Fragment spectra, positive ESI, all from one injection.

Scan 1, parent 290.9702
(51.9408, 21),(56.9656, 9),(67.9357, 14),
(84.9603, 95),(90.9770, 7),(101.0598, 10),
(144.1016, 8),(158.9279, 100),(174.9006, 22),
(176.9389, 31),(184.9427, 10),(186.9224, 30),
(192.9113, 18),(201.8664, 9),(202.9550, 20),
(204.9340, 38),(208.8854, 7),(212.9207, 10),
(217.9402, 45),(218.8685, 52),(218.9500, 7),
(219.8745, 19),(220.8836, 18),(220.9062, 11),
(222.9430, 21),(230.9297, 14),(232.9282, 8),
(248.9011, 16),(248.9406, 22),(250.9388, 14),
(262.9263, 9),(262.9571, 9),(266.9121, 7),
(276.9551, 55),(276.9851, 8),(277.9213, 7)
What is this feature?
Likely inorganic or metal-containing ion. The spectrum may be mixed. It comes off at 12.0 min. Collision energy 40.

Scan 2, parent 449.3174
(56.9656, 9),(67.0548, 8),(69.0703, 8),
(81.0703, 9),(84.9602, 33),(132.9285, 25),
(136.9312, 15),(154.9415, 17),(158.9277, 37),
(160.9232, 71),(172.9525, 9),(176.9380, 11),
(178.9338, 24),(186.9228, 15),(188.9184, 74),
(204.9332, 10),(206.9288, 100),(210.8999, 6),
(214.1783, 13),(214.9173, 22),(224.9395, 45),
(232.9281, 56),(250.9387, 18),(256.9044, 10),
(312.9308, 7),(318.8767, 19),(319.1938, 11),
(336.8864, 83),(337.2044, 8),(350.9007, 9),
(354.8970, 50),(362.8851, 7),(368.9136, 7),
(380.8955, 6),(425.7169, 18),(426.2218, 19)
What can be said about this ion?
Tentative composition C29H46KO+. This ion alone may not settle the call. Some main peaks are unassigned, so the spectrum may be mixed. The spectrum may be mixed. It comes off at 11.8 min. Collision energy 40.

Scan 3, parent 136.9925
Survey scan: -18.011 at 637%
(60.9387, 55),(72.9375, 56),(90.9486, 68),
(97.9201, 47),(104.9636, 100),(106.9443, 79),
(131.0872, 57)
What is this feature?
Likely inorganic or metal-containing ion. It comes off at 11.8 min. Collision energy 40.

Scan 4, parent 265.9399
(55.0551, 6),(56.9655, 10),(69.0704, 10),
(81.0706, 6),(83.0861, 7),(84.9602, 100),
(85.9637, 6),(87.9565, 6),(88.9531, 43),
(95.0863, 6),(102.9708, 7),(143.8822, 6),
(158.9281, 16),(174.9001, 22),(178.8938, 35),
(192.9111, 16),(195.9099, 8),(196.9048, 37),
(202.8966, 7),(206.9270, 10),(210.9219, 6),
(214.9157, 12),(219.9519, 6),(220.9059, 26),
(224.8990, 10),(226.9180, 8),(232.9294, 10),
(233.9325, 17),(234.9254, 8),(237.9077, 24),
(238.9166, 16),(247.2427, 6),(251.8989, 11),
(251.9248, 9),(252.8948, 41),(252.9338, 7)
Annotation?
Likely inorganic or metal-containing ion. The spectrum may be mixed. It comes off at 11.9 min. Collision energy 40.

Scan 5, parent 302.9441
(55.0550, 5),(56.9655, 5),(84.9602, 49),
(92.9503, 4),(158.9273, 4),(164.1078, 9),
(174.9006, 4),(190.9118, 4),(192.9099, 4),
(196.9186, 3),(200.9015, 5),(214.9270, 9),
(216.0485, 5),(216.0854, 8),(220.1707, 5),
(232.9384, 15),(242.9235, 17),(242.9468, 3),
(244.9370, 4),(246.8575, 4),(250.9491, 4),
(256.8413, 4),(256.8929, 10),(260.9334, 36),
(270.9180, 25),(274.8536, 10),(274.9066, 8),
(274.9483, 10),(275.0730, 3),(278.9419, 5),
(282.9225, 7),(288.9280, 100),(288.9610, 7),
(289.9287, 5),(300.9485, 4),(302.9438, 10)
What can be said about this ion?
Likely inorganic or metal-containing ion. The spectrum may be mixed. It comes off at 12.0 min. Collision energy 40.

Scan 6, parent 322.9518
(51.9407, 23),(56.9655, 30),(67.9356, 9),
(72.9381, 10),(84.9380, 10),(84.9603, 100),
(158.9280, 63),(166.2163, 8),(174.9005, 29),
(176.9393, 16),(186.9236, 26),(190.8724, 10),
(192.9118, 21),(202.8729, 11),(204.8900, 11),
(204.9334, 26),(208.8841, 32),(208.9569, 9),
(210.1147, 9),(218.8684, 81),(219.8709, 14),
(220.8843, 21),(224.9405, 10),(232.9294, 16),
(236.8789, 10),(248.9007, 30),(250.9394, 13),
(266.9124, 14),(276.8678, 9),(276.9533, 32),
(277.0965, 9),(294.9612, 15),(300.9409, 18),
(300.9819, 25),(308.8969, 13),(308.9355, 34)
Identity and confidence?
Likely inorganic or metal-containing ion. The spectrum may be mixed. It comes off at 12.0 min. Collision energy 40.

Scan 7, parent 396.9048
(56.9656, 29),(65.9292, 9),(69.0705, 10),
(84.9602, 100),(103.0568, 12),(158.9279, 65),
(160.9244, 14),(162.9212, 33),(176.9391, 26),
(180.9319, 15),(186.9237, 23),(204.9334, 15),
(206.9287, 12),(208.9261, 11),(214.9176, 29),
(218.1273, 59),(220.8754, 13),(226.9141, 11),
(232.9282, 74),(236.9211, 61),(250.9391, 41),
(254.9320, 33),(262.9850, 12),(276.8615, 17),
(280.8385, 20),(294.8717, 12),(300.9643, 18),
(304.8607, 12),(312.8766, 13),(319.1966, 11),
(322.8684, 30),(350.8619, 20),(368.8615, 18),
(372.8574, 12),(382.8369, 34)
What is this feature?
Likely inorganic or metal-containing ion. The spectrum may be mixed. It comes off at 12.0 min. Collision energy 40.

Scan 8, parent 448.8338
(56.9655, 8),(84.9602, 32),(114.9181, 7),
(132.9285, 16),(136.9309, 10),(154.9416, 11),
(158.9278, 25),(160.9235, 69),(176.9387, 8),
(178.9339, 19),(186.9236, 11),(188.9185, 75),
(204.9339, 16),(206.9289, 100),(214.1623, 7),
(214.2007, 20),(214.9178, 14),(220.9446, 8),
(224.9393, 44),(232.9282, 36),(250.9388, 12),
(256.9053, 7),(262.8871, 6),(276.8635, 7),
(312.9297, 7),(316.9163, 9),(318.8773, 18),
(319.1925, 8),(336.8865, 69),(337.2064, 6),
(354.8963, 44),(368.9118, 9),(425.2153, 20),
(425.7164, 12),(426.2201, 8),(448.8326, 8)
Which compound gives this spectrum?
Likely inorganic or metal-containing ion. The spectrum may be mixed. It comes off at 11.9 min. Collision energy 40.

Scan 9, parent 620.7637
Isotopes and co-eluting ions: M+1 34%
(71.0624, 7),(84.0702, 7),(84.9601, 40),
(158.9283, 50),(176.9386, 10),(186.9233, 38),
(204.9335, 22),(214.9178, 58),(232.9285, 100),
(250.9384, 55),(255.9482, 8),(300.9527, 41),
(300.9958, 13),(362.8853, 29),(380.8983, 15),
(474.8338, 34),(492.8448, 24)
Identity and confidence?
Likely inorganic or metal-containing ion. It comes off at 11.9 min. Collision energy 40.

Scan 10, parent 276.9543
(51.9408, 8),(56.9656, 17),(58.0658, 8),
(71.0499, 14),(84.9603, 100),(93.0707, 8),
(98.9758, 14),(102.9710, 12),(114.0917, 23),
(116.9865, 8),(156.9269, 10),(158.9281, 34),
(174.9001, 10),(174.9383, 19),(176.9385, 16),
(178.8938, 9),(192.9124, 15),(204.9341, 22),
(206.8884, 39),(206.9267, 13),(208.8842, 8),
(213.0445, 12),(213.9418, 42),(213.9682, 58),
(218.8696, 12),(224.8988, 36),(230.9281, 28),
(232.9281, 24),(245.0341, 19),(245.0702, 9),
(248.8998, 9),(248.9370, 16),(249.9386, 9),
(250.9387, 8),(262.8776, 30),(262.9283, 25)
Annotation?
Likely inorganic or metal-containing ion. The spectrum may be mixed. It comes off at 12.0 min. Collision energy 40.

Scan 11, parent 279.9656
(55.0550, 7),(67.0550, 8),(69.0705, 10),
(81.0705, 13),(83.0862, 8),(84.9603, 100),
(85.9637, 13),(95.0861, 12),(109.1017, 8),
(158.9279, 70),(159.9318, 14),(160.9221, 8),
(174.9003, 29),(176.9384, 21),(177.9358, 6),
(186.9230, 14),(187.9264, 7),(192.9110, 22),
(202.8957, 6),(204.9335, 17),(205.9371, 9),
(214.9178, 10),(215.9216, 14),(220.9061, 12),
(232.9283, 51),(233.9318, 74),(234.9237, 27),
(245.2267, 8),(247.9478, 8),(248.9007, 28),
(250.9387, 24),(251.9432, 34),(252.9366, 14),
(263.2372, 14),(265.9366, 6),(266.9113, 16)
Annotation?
Likely inorganic or metal-containing ion. The spectrum may be mixed. It comes off at 11.9 min. Collision energy 40.

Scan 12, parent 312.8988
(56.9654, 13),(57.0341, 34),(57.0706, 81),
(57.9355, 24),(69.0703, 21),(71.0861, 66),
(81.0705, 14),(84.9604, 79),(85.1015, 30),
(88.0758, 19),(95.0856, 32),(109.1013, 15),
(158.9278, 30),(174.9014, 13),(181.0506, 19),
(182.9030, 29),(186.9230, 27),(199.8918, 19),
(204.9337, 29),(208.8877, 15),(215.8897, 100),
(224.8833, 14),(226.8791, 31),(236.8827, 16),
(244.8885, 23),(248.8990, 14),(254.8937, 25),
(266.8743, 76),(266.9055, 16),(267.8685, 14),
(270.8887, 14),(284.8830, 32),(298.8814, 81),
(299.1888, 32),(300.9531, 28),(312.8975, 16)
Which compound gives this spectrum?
Likely inorganic or metal-containing ion. The spectrum may be mixed. It comes off at 12.0 min. Collision energy 40.

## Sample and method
Organism: Triticum aestivum
Mass spectrometer: Thermo Q Exactive HF-X Orbitrap
Strain: Zhoumai 22
Extract: 80% methanol
Method: positive polarity, C18
Material: grain
Run details: cultivar: ZM22; chromatography: Reversed phase; Thermo Hypersil GOLD C18 (100 x 2.1mm, 1.9um)
Dataset: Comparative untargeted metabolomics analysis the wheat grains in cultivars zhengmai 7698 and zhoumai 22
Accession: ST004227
